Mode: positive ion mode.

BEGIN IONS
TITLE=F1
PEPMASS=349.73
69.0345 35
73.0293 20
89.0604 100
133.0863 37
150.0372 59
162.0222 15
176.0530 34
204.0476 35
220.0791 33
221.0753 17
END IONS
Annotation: Low-mass fragments fit 89.0604 C4H9O2+, 73.0293 C3H5O2+. Commonly read as 89.0604 (polyethylene glycol unit), though other structures fit. RT = 1832 s

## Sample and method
Species: Streptomyces coelicolor
MS platform: Diones UltiMate 3000
Preparation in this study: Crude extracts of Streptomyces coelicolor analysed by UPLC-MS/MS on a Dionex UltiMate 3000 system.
Project: Streptomyces data August 2019
